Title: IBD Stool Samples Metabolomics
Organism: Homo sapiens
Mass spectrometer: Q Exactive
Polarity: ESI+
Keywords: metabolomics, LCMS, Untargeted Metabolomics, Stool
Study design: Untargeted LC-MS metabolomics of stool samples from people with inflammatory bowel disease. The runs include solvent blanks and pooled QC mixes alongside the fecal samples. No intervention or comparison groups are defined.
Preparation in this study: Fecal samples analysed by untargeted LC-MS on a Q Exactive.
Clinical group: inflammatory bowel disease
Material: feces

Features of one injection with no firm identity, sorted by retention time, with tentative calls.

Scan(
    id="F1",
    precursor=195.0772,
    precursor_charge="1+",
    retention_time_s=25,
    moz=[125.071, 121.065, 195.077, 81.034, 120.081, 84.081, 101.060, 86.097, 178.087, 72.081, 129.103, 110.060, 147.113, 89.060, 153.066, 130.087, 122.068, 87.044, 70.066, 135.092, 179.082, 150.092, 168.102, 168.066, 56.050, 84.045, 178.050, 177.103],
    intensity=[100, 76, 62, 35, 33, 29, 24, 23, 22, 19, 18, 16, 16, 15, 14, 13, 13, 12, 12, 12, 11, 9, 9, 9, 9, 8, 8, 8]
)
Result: Losses from the precursor: C2H2O to 153.066. Ranked ion formulas (unconfirmed): C9H11N2O3+ (78% of fragment height). Top candidate: [M+H]+ of C9H10N2O3. Under C9H11N2O3+: assigned ions: 178.050 C9H8NO3+, 168.066 C8H10NO3+, 153.066 C7H9N2O2+, 125.071 C6H9N2O+, 121.065 C8H9O+, 120.081 C8H10N+, 110.060 C6H8NO+, 101.060 C5H9O2+, 87.044 C4H7O2+, 84.045 C4H6NO+, 81.034 C5H5O+, 70.066 C4H8N+, 56.050 C3H6N+. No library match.

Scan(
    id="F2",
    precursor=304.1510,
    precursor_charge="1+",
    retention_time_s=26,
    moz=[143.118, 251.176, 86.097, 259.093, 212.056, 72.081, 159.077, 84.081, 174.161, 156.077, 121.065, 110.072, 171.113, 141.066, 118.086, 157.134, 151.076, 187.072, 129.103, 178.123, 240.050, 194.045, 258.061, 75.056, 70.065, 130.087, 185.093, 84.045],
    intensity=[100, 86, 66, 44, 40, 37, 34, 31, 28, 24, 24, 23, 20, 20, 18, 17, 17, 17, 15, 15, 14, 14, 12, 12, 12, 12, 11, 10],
    annotation=["C7H15N2O+", "", "C5H12N+", "C10H15N2O6+ loss of C2H7N", "C9H10NO5+ loss of C3H12N2O", "C4H10N+", "C6H11N2O3+", "C5H10N+", "C8H20N3O+", "C6H10N3O2+", "C8H9O+", "C5H8N3+", "C8H15N2O2+", "C6H9N2O2+", "C5H12NO2+", "C8H17N2O+", "C9H11O2+", "C7H11N2O4+", "C6H13N2O+", "C11H16NO+", "", "C9H8NO4+", "", "C2H7N2O+", "C4H8N+", "C6H12NO2+", "C8H13N2O3+", "C4H6NO+"]
)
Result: Ion formula probably C12H22N3O6+.
Chance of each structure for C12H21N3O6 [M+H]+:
14% Gly-Ile-Asp, CCC(C)C(NC(=O)CN)C(=O)NC(CC(=O)O)C(=O)O
4% Val-Ala-Asp, CC(NC(=O)C(N)C(C)C)C(=O)NC(CC(=O)O)C(=O)O
3% Asp-Ala-Val, CC(NC(=O)C(N)CC(=O)O)C(=O)NC(C(=O)O)C(C)C
79% other

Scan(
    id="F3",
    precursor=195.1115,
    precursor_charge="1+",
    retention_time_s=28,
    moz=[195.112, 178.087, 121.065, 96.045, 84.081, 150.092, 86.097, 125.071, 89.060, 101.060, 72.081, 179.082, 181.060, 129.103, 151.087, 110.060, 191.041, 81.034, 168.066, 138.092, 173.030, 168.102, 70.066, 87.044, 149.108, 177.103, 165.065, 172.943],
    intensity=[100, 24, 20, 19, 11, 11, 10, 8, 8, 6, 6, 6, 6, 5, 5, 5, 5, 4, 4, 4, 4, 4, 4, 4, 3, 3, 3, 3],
    annotation=["C8H16N2NaO2+ (precursor)", "", "C8H9O+ loss of H7N2NaO", "C5H6NO+ loss of C3H10NNaO", "C5H10N+", "", "C5H12N+", "C6H9N2O+ loss of C2H7NaO", "", "C5H9O2+ loss of C3H7N2Na", "C4H10N+", "", "", "C6H13N2O+ loss of C2H3NaO", "", "C6H8NO+ loss of C2H8NNaO", "", "C5H5O+", "", "C8H12NO+ loss of H4NNaO", "", "", "C4H8N+", "C4H7O2+", "", "", "", ""]
)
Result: C8H16N2NaO2+; most likely C8H16N2O2 as [M+Na]+. No structure assigned. Another ion of the same compound would help confirm this.

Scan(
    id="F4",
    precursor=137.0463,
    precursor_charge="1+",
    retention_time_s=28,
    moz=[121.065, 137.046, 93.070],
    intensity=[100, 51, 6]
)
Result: Ion formula probably C5H5N4O+. Much of the strong signal is not assigned to this ion.

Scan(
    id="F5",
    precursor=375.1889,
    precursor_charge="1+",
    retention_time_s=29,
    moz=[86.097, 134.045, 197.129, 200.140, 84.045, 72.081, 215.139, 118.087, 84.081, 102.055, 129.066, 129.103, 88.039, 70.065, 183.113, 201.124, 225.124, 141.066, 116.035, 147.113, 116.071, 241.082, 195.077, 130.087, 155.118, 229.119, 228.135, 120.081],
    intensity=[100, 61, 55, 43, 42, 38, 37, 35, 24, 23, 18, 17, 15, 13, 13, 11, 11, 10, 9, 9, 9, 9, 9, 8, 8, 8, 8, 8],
    annotation=["C5H12N+", "C4H8NO4+", "C10H17N2O2+", "C9H18N3O2+", "C4H6NO+", "C4H10N+", "C10H19N2O3+", "C5H12NO2+", "C5H10N+", "C4H8NO2+", "C5H9N2O2+", "C6H13N2O+", "C3H6NO2+", "C4H8N+", "C9H15N2O2+", "C9H17N2O3+", "C11H17N2O3+", "C6H9N2O2+", "C4H6NO3+", "C6H15N2O2+", "C5H10NO2+", "C10H13N2O5+", "C9H11N2O3+", "C6H12NO2+", "C8H15N2O+", "C10H17N2O4+", "C10H18N3O3+", "C8H10N+"]
)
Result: Tentatively Leu-Asp-Gln, CC(C)CC(N)C(=O)NC(CC(=O)O)C(=O)NC(CCC(N)=O)C(=O)O or a related isomer (C15H26N4O7, [M+H]+).

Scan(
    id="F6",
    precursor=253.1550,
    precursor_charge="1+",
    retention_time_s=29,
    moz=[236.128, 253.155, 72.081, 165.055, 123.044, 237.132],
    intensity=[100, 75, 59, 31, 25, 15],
    annotation=["C13H18NO3+ loss of NH3", "C13H21N2O3+ (precursor)", "C4H10N+", "C9H9O3+ loss of C4H12N2", "C7H7O2+", ""]
)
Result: [M+H]+ of C13H20N2O3, probably N-(4-aminobutyl)-3-(3,4-dihydroxyphenyl)propanimidic acid, NCCCCNC(=O)CCc1ccc(O)c(O)c1.
Chance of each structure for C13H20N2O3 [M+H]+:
76% N-(4-aminobutyl)-3-(3,4-dihydroxyphenyl)propanimidic acid, NCCCCNC(=O)CCc1ccc(O)c(O)c1
24% other

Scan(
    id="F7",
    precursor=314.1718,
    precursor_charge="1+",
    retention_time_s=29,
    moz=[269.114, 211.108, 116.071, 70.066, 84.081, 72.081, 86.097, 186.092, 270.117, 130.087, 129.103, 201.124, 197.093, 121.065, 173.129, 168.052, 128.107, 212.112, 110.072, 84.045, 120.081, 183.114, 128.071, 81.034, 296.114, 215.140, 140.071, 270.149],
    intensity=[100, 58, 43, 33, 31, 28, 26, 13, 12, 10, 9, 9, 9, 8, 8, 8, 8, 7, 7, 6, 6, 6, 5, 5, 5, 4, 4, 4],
    annotation=["C12H17N2O5+ loss of C2H7N", "C10H15N2O3+", "C5H10NO2+", "C4H8N+", "C5H10N+", "C4H10N+", "C5H12N+", "C12H12NO+", "", "C6H12NO2+", "C6H13N2O+", "C9H17N2O3+", "C9H13N2O3+", "C8H9O+", "C8H17N2O2+", "", "C7H14NO+", "", "C5H8N3+", "C4H6NO+", "C8H10N+", "C9H15N2O2+", "C6H10NO2+", "C5H5O+", "", "C10H19N2O3+ loss of C4H5NO2", "C7H10NO2+", ""]
)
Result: Ion formula probably C14H24N3O5+.

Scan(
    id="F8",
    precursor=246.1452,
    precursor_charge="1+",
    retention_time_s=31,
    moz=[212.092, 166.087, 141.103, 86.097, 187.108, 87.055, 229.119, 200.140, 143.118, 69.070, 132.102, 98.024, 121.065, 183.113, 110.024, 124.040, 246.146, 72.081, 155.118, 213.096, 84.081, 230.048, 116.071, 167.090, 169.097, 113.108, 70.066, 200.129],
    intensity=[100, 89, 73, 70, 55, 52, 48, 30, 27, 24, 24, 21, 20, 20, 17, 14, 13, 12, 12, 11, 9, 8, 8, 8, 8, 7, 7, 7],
    annotation=["", "C9H12NO2+ loss of CH8N2O2", "C7H13N2O+", "C5H12N+", "C8H15N2O3+ loss of C2H5NO", "C3H7N2O+", "C10H17N2O4+ loss of NH3", "C9H18N3O2+ loss of CH2O2", "C7H15N2O+", "C5H9+", "C6H14NO2+", "C4H4NO2+", "C8H9O+", "C9H15N2O2+ loss of CH5NO2", "C5H4NO2+", "C6H6NO2+", "C10H20N3O4+ (precursor)", "C4H10N+", "C8H15N2O+ loss of C2H5NO3", "", "C5H10N+", "", "C5H10NO2+", "", "C8H13N2O2+ loss of C2H7NO2", "C6H13N2+", "C4H8N+", ""]
)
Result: C10H20N3O4+; most likely C10H19N3O4 as [M+H]+. No structure assigned.
Chance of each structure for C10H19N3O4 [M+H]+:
18% Asparaginyl-Isoleucine, CCC(C)C(NC(=O)C(N)CC(N)=O)C(=O)O
4% Asn-Leu, CC(C)CC(NC(=O)C(N)CC(N)=O)C(=O)O
78% other
